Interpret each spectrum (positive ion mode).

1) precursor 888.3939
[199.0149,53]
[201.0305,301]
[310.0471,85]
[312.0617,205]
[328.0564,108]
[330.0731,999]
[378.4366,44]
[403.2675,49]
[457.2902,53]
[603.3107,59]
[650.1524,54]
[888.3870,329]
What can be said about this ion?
Likely formula C42H63N3O14S ([M+Na]+, ion C42H63N3NaO14S+). Confidence 0.88. Retention time: 206 s.

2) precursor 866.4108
[111.0804,820] C7H11O+
[123.0805,162] C8H11O+
[135.0799,114] C9H11O+
[137.0958,159] C9H13O+
[139.0752,261] C8H11O2+
[145.0603,324] C5H9N2O3+
[159.1167,114] C12H15+
[165.0908,256] C10H13O2+
[171.1172,118] C13H15+
[177.0330,194]
[187.1116,115] C13H15O+
[315.1939,121] C18H25N3O2+•
[323.2006,179]
[341.2099,126]
[369.2063,432]
[387.2165,411]
[481.2949,889]
[499.3059,999]
Annotation?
Ion formula probably C42H64N3O14S+. Confidence 0.61. Retention time: 208 s.
Ranked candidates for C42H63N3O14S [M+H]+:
- CC(=O)OC(C)(C)C(CC(=O)C(C)(O)C1C(O)CC2(C)C3CC=C4C(CC(O)C(=O)C4(C)C)C3(C)C(=O)CC12C)SCC(NC(=O)CCC(N)C(=O)O)C(=O)NCC(=O)O (in silico): 15%
- not listed: 85%

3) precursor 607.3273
[95.0492,999] C6H7O+
[97.0285,712] C5H5O2+
[105.0699,247] C8H9+
[119.0855,311] C9H11+
[133.1012,336] C10H13+
[135.0804,574] C9H11O+
[145.1012,249] C11H13+
[149.0962,331] C10H13O+
[157.1013,254] C12H13+
[159.1168,267] C12H15+
[161.0962,838] C11H13O+
[171.1170,259] C13H15+
[175.1118,321] C12H15O+
[203.1431,272] C14H19O+
[229.0858,241] C14H13O3+
[445.2735,286] C30H37O3+ (loss of C6H10O5)
[577.3159,778] C35H45O7+ (loss of CH2O)
[607.3273,327] C36H47O8+ precursor
What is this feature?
Ion formula probably C36H47O8+. Another ion of the same compound would help confirm this. Confidence 0.89. Retention time: 208 s.

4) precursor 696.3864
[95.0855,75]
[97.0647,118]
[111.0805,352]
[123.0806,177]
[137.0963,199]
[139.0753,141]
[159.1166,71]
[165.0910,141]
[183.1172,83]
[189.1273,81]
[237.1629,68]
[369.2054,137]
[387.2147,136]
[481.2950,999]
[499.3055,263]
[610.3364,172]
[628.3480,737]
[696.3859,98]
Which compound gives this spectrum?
Small ions: 159.1166 C12H15+, 137.0963 C9H13O+, 123.0806 C8H11O+, 111.0805 C7H11O+, 97.0647 C6H9O+, 95.0855 C7H11+. Formula candidates: C36H59NO10P+ 0.23. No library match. Retention time: 212 s.

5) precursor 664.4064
[81.0701,136] C6H9+
[83.0493,107] C5H7O+
[95.0490,150] C6H7O+
[107.0857,170] C8H11+
[109.0648,367] C7H9O+
[109.1013,999] C8H13+
[123.1168,355] C9H15+
[133.1014,125] C10H13+
[145.1010,123] C11H13+
[147.1168,409] C11H15+
[149.0961,118] C10H13O+
[151.1118,782] C10H15O+
[159.1170,111] C12H15+
[161.1329,151] C12H17+
[189.1276,438] C13H17O+
[409.2755,117]
[449.3058,270]
[467.3152,599] C30H43O4+ (loss of C6H15NO6)
Annotation?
Likely formula C36H54O10 ([M+NH4]+, ion C36H58NO10+). Confidence 0.88. Retention time: 214 s.

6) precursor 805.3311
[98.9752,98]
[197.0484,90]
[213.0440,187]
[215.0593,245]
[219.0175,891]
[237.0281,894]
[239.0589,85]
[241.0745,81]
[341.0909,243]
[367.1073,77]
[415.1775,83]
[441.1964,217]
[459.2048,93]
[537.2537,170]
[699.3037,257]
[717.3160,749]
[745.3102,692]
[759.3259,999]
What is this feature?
Mass differences fit CH2O2 to 759.3259, C2H4O2 to 745.3102. Formula: undetermined. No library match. Retention time: 221 s.

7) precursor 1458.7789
[95.0491,183] C6H7O+
[97.0648,140] C6H9O+
[111.0804,112] C7H11O+
[123.0804,63] C8H11O+
[145.1012,69] C11H13+
[147.1166,64] C11H15+
[159.1168,66] C12H15+
[161.0961,153] C11H13O+
[175.1117,73] C12H15O+
[189.1272,139] C13H17O+
[231.1014,67] C14H15O3+
[241.1584,82] C17H21O+
[265.1953,66] C20H25+
[421.2735,83] C28H37O3+
[445.2732,71] C30H37O3+
[463.2841,385] C30H39O4+
[481.2947,999] C30H41O5+
[499.3051,451] C30H43O6+
Which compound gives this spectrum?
[2M+NH4]+ of C38H56O13; a weak lead is Cucurbitacin B 2-O-beta-D-glucoside, CC(=O)OC(C)(C)C=CC(=O)C(C)(O)C1C(O)CC2(C)C3CC=C4C(CC(OC5OC(CO)C(O)C(O)C5O)C(=O)C4(C)C)C3(C)C(=O)CC12C or something close to it. Likely class: Steroids and steroid derivatives. Another ion of the same compound would help confirm this. Confidence 0.69. Retention time: 222 s.

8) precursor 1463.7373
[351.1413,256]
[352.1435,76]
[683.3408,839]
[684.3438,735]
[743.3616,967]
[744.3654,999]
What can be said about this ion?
Ion formula probably C76H112NaO26+. Some main peaks are unassigned, so the spectrum may be mixed. Retention time: 222 s.

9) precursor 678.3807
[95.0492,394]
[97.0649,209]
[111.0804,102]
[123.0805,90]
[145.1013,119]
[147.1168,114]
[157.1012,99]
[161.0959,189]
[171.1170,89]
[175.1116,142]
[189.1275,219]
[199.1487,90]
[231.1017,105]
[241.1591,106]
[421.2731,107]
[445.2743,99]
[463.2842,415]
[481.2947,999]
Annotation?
Small ions: 171.1170 C13H15+, 157.1012 C12H13+, 147.1168 C11H15+, 145.1013 C11H13+, 123.0805 C8H11O+, 111.0804 C7H11O+, 97.0649 C6H9O+, 95.0492 C6H7O+. Formula candidates: C43H52NO6+ 0.12. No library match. Retention time: 223 s.

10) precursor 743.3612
[351.1416,286] C16H24NaO7+
[529.2396,21]
[683.3405,999] C36H52NaO11+ (loss of C2H4O2)
[743.3616,582] C38H56NaO13+ precursor
Annotation?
Likely Cucurbitacin B 2-O-beta-D-glucoside, CC(=O)OC(C)(C)C=CC(=O)C(C)(O)C1C(O)CC2(C)C3CC=C4C(CC(OC5OC(CO)C(O)C(O)C5O)C(=O)C4(C)C)C3(C)C(=O)CC12C or a close isomer (C38H56O13, [M+Na]+). Likely class: Steroids and steroid derivatives. Confidence 0.87. Retention time: 224 s.
Ranked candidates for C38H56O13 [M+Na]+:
- Cucurbitacin B 2-O-beta-D-glucoside, CC(=O)OC(C)(C)C=CC(=O)C(C)(O)C1C(O)CC2(C)C3CC=C4C(CC(OC5OC(CO)C(O)C(O)C5O)C(=O)C4(C)C)C3(C)C(=O)CC12C: 49%
- CC(=O)OC(C)(C)C=CC(=O)C(C)(O)C1C(OC2OC(CO)C(O)C(O)C2O)CC2(C)C3CC=C4C(CC(O)C(=O)C4(C)C)C3(C)C(=O)CC12C: 5%
- CC(=O)OC(C)(C)C=CC(=O)C(C)(O)C1C(O)CC2(C)C3CC=C4C(CC5OC6OC(CO)C(O)C(O)C6OC5(O)C4(C)C)C3(C)C(=O)CC12C: 5%
- not listed: 41%

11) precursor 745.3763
[132.1566,43]
[282.3332,48]
[351.1426,180]
[502.3925,48]
[577.0311,49]
[685.3543,999] C36H54NaO11+ (loss of C2H4O2)
[745.3765,566] C38H58NaO13+ precursor
Which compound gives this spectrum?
Likely Arvenin II, CC(=O)OC(C)(C)CCC(=O)C(C)(O)C1C(O)CC2(C)C3CC=C4C(CC(OC5OC(CO)C(O)C(O)C5O)C(=O)C4(C)C)C3(C)C(=O)CC12C or a close isomer (C38H58O13, [M+Na]+). Likely class: Steroids and steroid derivatives. Confidence 0.72. Retention time: 226 s.
Ranked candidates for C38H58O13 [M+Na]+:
- Arvenin II, CC(=O)OC(C)(C)CCC(=O)C(C)(O)C1C(O)CC2(C)C3CC=C4C(CC(OC5OC(CO)C(O)C(O)C5O)C(=O)C4(C)C)C3(C)C(=O)CC12C: 48%
- not listed: 52%

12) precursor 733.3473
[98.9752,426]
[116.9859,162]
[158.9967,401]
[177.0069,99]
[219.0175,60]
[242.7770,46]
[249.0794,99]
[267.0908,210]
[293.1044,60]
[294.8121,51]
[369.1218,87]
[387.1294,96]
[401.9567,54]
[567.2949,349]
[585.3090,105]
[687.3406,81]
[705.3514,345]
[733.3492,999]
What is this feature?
Mass differences fit CO to 705.3514, CH2O2 to 687.3406. Formula: undetermined. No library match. Retention time: 231 s.

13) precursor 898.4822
[85.0287,602] C4H5O2+
[87.0078,356] C3H3O3+
[97.0284,251] C5H5O2+
[105.0182,871] C3H5O4+
[109.0284,214] C6H5O2+
[109.1011,186] C8H13+
[127.0389,999] C6H7O3+
[135.1170,212] C10H15+
[145.0496,245] C6H9O4+
[217.1590,235] C15H21O+
[219.1384,194] C14H19O2+
[231.0494,413] C9H11O7+
[319.2263,291] C20H31O3+
[351.2686,370] C25H35O+
[353.2471,260] C24H33O2+
[371.2573,288] C24H35O3+
[435.3250,232] C30H43O2+
[453.3335,182]
Annotation?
Likely formula C45H68O17 ([M+NH4]+, ion C45H72NO17+). Confidence 0.82. Retention time: 231 s.

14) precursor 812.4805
[83.0492,106] C5H7O+
[85.0286,96] C4H5O2+
[133.1012,131] C10H13+
[135.1171,92] C10H15+
[145.0493,107] C6H9O4+
[173.1326,115] C13H17+
[175.1482,105] C13H19+
[179.1430,209] C12H19O+
[189.1634,57] C14H21+
[217.1589,999] C15H21O+
[219.1382,338] C14H19O2+
[351.2673,290] C25H35O+
[353.2476,56] C24H33O2+
[369.2791,867] C25H37O2+
[371.2581,254] C24H35O3+
[417.3151,101] C30H41O+
[435.3245,116] C30H43O2+
[453.3367,129] C30H45O3+
Which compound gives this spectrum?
Likely formula C42H66O14 ([M+NH4]+, ion C42H70NO14+). Confidence 0.78. Retention time: 233 s.

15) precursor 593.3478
[97.0285,480] C5H5O2+
[107.0858,122] C8H11+
[109.1012,999] C8H13+
[123.0801,81] C8H11O+
[133.1007,108] C10H13+
[135.0802,500] C9H11O+
[149.0959,428] C10H13O+
[159.1169,112] C12H15+
[171.1171,80] C13H15+
[175.1120,328] C12H15O+
[189.1274,254] C13H17O+
[203.1436,94] C14H19O+
[319.2256,145] C20H31O3+
[325.2179,115]
[339.2332,85]
[367.2238,78]
[467.3140,101] C30H43O4+ (loss of C6H6O3)
[563.3386,491] C35H47O6+ (loss of CH2O)
What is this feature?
Ion formula probably C36H49O7+. Another ion of the same compound would help confirm this. Confidence 0.85. Retention time: 235 s.

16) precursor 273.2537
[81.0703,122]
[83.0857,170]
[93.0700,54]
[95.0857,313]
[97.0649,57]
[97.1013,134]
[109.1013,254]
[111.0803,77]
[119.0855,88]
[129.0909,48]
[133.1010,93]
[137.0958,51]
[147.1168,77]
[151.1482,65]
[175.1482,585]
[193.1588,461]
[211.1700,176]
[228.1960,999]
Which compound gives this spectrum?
Mass differences fit C2H7N to 228.1960. Small ions: 151.1482 C11H19+, 109.1013 C8H13+, 97.1013 C7H13+, 95.0857 C7H11+, 83.0857 C6H11+, 81.0703 C6H9+. Formula candidates: C15H33N2O2+ 0.19. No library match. Retention time: 241 s.

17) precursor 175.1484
[81.0700,124] C6H9+ (loss of C7H10)
[88.0215,346]
[91.0543,172] C7H7+ (loss of C6H12)
[92.0577,119]
[92.9495,49]
[93.0700,128] C7H9+ (loss of C6H10)
[95.0854,35] C7H11+ (loss of C6H8)
[99.0184,28]
[105.0703,105] C8H9+ (loss of C5H10)
[107.0856,28] C8H11+ (loss of C5H8)
[119.0853,302] C9H11+ (loss of C4H8)
[130.0320,290]
[133.1013,321] C10H13+ (loss of C3H6)
[147.1170,128] C11H15+ (loss of C2H4)
[175.1481,999] C13H19+ precursor
What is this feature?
The ion is C13H19+. Confidence 1.00. Retention time: 242 s.
Ranked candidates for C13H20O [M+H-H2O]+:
- 2,5,5-trimethyl-1,3,6,7-tetrahydronaphthalen-2-ol, CC1(O)CC=C2C(=CCCC2(C)C)C1: 12%
- CC1=CC2=CC(O)CC(C)(C)C2CC1 (in silico): 3%
- not listed: 85%

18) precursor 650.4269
[83.0858,66] C6H11+
[95.0856,45] C7H11+
[107.0855,75] C8H11+
[109.1014,226] C8H13+
[119.0858,44] C9H11+
[135.1167,128] C10H15+
[149.0959,87] C10H13O+
[173.1326,43] C13H17+
[179.1432,245] C12H19O+
[189.1635,72] C14H21+
[217.1586,163] C15H21O+
[245.1897,80] C17H25O+
[319.2267,999] C20H31O3+
[353.2484,181] C24H33O2+
[371.2585,129] C24H35O3+
[435.3247,88]
[453.3375,175] C30H45O3+ (loss of C6H15NO6)
[471.3475,299] C30H47O4+ (loss of C6H13NO5)
Best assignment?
Likely formula C36H56O9 ([M+NH4]+, ion C36H60NO9+). Confidence 0.81. Retention time: 244 s.
Ranked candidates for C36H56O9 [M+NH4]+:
- CC(C)=CC1CC(C)(O)C2C(CC3(C)C4CC=C5C(CCC(OC6OC(CO)C(O)C(O)C6O)C5(C)C)C4(C)C(=O)CC23C)O1 (in silico): 14%
- not listed: 86%

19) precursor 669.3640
[107.0856,50] C8H11+
[109.1011,137] C8H13+
[119.0856,51] C9H11+
[121.1009,46] C9H13+
[127.0391,50] C6H7O3+
[133.1013,35] C10H13+
[159.1171,39] C12H15+
[161.1322,37] C12H17+
[175.1477,39] C13H19+
[185.1324,62] C14H17+
[201.1648,32] C15H21+
[225.1624,38]
[283.7085,31]
[351.1426,191]
[388.9816,33]
[393.8651,30]
[403.3361,271] C30H43+
[669.3616,999] C36H54NaO10+ precursor
Which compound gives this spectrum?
Likely formula C36H54O10 ([M+Na]+, ion C36H54NaO10+). Another ion of the same compound would help confirm this. Confidence 0.75. Retention time: 248 s.

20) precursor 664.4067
[107.0855,193] C8H11+
[109.1012,556] C8H13+
[145.1012,183] C11H13+
[147.1168,405] C11H15+
[149.0961,193] C10H13O+
[171.1169,172] C13H15+
[189.1274,776] C13H17O+
[283.2051,205] C20H27O+
[307.2051,220] C22H27O+
[325.2161,822] C22H29O2+
[343.2269,333] C22H31O3+
[367.2270,351] C24H31O3+
[385.2376,425] C24H33O4+
[407.2945,183] C28H39O2+
[423.2893,145] C28H39O3+
[425.3049,209] C28H41O3+
[449.3049,355]
[467.3156,999] C30H43O4+ (loss of C6H15NO6)
Annotation?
Likely formula C36H54O10 ([M+NH4]+, ion C36H58NO10+). Likely class: Steroids and steroid derivatives. Confidence 0.90. Retention time: 249 s.
Ranked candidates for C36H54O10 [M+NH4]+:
- CC(C)=CC1CC(C)(O)C2C(CC3(C)C4CC=C5C(CC(OC6OC(CO)C(O)C(O)C6O)C(=O)C5(C)C)C4(C)C(=O)CC23C)O1 (in silico): 12%
- not listed: 88%

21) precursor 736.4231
[107.0855,260] C8H11+
[109.1012,571] C8H13+
[135.1167,485] C10H15+
[147.1166,171] C11H15+
[149.0962,160] C10H13O+
[173.1328,157] C13H17+
[175.1480,166] C13H19+
[179.1430,181] C12H19O+
[189.1637,348] C14H21+
[217.1585,207] C15H21O+
[319.2265,999] C20H31O3+
[325.2533,177] C23H33O+
[353.2475,185] C24H33O2+
[371.2577,174] C24H35O3+
[425.3394,211]
[435.3262,221] C30H43O2+
[453.3373,660] C30H45O3+
[471.3468,343] C30H47O4+
Best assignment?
Likely formula C39H58O12 ([M+NH4]+, ion C39H62NO12+). Confidence 0.87. Retention time: 253 s.

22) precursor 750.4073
[85.0286,266] C4H5O2+
[97.0284,161] C5H5O2+
[105.0183,131] C3H5O4+
[109.1011,380] C8H13+
[127.0390,246] C6H7O3+
[145.0494,128] C6H9O4+
[147.1170,190] C11H15+
[149.0962,124] C10H13O+
[189.1277,343] C13H17O+
[307.2052,141] C22H27O+
[325.2159,439] C22H29O2+
[343.2254,202]
[367.2264,282] C24H31O3+
[385.2375,384] C24H33O4+
[407.2945,183] C28H39O2+
[425.3053,160] C28H41O3+
[449.3045,306] C30H41O3+
[467.3155,999] C30H43O4+
What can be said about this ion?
Likely formula C39H56O13 ([M+NH4]+, ion C39H60NO13+). Confidence 0.81. Retention time: 259 s.
Ranked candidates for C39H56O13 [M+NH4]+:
- CC(C)=CC1CC(C)(O)C2C(CC3(C)C4CC=C5C(CC(OC6OC(COC(=O)CC(=O)O)C(O)C(O)C6O)C(=O)C5(C)C)C4(C)C(=O)CC23C)O1 (in silico): 17%
- not listed: 83%

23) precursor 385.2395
[99.0805,296] C6H11O+
[109.1011,275] C8H13+
[121.1013,216] C9H13+
[135.0802,215] C9H11O+
[137.0960,227] C9H13O+
[145.1013,208] C11H13+
[147.1167,375] C11H15+
[159.1167,206] C12H15+
[171.1165,274] C13H15+
[187.1120,307] C13H15O+ (loss of C11H18O3)
[189.1270,294] C13H17O+ (loss of C11H16O3)
[209.1330,239] C16H17+ (loss of C8H16O4)
[223.1487,240] C17H19+ (loss of C7H14O4)
[307.2050,418] C22H27O+ (loss of C2H6O3)
[325.2160,709] C22H29O2+ (loss of C2H4O2)
[339.2324,354] C23H31O2+ (loss of CH2O2)
[367.2270,659] C24H31O3+ (loss of H2O)
[385.2378,999] C24H33O4+ precursor
Best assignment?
Ion formula probably C24H33O4+. Confidence 0.79. Retention time: 265 s.

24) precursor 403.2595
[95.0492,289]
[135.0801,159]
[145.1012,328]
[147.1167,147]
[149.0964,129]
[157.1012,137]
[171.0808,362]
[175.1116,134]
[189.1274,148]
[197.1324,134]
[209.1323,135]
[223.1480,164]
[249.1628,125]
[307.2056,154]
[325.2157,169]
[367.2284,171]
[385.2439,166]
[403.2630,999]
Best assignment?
Small ions: 157.1012 C12H13+, 149.0964 C10H13O+, 147.1167 C11H15+, 145.1012 C11H13+, 135.0801 C9H11O+, 95.0492 C6H7O+. Formula: undetermined. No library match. Retention time: 265 s.

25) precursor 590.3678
[95.0491,150] C6H7O+
[97.0648,155] C6H9O+
[111.0805,292] C7H11O+
[123.0803,157] C8H11O+
[139.0752,199] C8H11O2+
[147.1168,121] C11H15+
[161.0959,116] C11H13O+
[165.0912,150] C10H13O2+
[189.1275,182] C13H17O+
[241.1587,107] C17H21O+
[369.2057,126] C23H29O4+
[387.2173,145] C23H31O5+
[421.2755,120]
[439.2854,117] C28H39O4+ (loss of C5H13NO4)
[463.2840,349] C30H39O4+ (loss of C3H13NO4)
[481.2951,999] C30H41O5+ (loss of C3H11NO3)
[499.3052,502] C30H43O6+ (loss of C3H9NO2)
[590.3695,161] C33H52NO8+ precursor
Which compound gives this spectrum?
Tentatively CCC(=O)OC(C)(C)C=CC(=O)C(C)(O)C1C(O)CC2(C)C3CC=C4C(CC(O)C(=O)C4(C)C)C3(C)C(=O)CC12C (C33H48O8, [M+NH4]+). Likely class: Steroids and steroid derivatives. Confidence 0.61. Retention time: 265 s.
Ranked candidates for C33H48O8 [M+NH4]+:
- CCC(=O)OC(C)(C)C=CC(=O)C(C)(O)C1C(O)CC2(C)C3CC=C4C(CC(O)C(=O)C4(C)C)C3(C)C(=O)CC12C: 61%
- not listed: 39%

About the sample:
Organism or sample type: Cucumis melo and Bacillus subtilis
Instrument: Q Exactive
Study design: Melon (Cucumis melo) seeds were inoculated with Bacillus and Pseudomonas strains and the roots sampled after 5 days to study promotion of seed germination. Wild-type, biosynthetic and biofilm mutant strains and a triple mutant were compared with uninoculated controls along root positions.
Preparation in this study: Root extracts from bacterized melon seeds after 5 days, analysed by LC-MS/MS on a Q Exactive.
Run details: time: 5 days; strain: FZB42; setting: root position: mitad; material: seed root
Data set: Bacterized roots 3
Keywords: bacterial interactions
Repository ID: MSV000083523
